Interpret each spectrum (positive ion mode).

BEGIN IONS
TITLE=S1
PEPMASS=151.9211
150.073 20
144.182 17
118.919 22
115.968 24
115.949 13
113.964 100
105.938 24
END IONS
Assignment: Reads as inorganic or metal-containing ion. A better scan would help confirm this. RT = 855 s Collision energy 15.

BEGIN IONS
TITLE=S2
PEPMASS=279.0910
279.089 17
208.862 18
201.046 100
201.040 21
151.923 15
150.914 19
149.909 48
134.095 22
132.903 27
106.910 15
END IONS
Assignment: Tentative composition C18H16OP+. A better scan would help confirm this. Some main peaks are unassigned, so the spectrum may be mixed. The spectrum may be mixed. RT = 859 s Collision energy 15.

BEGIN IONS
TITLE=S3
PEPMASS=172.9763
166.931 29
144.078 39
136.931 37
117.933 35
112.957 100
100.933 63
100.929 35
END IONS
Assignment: Reads as inorganic or metal-containing ion. The spectrum may be mixed. RT = 861 s Collision energy 15.

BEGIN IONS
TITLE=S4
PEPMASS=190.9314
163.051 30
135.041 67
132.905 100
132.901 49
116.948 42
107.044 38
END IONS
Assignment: Reads as inorganic or metal-containing ion. A better scan would help confirm this. RT = 864 s Collision energy 15.

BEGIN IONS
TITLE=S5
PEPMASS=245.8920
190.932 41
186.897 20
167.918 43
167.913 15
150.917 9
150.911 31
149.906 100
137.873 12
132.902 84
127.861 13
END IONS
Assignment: Reads as inorganic or metal-containing ion. A better scan would help confirm this. RT = 868 s Collision energy 15.

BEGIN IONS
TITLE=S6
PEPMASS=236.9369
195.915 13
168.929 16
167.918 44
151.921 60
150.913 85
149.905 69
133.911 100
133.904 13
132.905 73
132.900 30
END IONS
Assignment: Reads as inorganic or metal-containing ion. A better scan would help confirm this. RT = 870 s Collision energy 15.

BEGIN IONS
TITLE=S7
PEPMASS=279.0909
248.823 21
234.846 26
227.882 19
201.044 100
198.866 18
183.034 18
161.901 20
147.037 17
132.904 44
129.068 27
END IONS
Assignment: Tentative composition C18H16OP+. A better scan would help confirm this. Some main peaks are unassigned, so the spectrum may be mixed. RT = 888 s Collision energy 15.

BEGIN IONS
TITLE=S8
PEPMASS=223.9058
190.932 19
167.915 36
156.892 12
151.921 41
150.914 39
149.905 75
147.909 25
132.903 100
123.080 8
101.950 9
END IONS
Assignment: Reads as inorganic or metal-containing ion. The spectrum may be mixed. RT = 890 s Collision energy 15.

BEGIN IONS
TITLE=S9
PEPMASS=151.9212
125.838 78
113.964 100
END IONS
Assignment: Reads as inorganic or metal-containing ion. A better scan would help confirm this. RT = 893 s Collision energy 15.

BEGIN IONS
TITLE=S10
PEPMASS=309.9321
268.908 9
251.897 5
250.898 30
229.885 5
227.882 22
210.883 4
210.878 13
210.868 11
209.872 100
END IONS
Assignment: Reads as inorganic or metal-containing ion. RT = 898 s Collision energy 15.

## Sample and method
Acquired on: Waters SYNAPT G2-S
